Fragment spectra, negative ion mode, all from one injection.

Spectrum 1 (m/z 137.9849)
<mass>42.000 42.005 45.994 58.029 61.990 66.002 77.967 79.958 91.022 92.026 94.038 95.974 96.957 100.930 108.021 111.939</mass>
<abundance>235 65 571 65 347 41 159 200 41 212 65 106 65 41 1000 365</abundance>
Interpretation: Fragments with one fitting formula: 58.029 C2H4NO-. The spectrum may be mixed. RT 640 s.

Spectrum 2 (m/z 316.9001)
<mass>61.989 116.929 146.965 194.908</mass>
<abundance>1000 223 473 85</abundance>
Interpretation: Reads as inorganic or metal-containing ion. (p = 0.65). RT 671 s.

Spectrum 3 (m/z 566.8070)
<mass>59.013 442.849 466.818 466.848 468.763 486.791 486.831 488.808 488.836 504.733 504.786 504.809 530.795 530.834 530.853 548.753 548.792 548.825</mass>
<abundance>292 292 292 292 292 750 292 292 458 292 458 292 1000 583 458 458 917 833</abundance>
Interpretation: Reads as inorganic or metal-containing ion. (p = 0.65). RT 592 s.

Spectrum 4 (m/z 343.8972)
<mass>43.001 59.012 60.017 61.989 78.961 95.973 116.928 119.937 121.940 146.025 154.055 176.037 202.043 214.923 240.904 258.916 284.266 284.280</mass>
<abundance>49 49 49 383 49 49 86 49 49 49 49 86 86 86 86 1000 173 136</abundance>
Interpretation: Reads as inorganic or metal-containing ion. (p = 0.65). RT 596 s.

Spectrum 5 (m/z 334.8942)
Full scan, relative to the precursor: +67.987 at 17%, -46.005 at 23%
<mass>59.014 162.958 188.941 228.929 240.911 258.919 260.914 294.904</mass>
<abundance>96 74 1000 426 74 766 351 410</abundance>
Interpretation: Reads as inorganic or metal-containing ion. (p = 0.80). RT 611 s.

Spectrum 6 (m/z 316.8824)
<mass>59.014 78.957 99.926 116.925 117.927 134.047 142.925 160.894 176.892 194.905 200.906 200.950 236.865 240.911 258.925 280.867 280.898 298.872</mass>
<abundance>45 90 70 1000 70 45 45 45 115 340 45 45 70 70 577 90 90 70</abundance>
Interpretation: Reads as inorganic or metal-containing ion. (p = 0.65). RT 592 s.

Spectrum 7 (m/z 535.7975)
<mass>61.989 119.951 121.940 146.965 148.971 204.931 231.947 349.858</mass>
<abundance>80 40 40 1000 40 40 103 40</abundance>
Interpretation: Reads as inorganic or metal-containing ion. (p = 0.65). RT 708 s.

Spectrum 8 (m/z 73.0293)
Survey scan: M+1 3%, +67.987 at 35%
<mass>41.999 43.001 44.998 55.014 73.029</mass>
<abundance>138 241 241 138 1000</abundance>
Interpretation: The ion is C3H5O2-. RT 687 s.

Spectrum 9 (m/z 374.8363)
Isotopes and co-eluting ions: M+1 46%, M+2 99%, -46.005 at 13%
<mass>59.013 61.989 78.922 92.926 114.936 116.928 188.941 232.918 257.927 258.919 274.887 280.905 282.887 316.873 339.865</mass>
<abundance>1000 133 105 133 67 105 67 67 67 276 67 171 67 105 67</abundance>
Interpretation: Reads as inorganic or metal-containing ion. (p = 0.65). RT 604 s.

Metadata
Organism: Homo sapiens
Instrument: ABI Sciex 6600 TripleTOF
Preparation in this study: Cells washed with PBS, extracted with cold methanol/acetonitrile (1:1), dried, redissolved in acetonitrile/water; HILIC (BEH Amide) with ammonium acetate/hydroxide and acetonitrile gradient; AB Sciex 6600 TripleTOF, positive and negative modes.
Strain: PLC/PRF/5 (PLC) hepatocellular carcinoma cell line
Material: Cultured cells
Genotype: wild type
Sample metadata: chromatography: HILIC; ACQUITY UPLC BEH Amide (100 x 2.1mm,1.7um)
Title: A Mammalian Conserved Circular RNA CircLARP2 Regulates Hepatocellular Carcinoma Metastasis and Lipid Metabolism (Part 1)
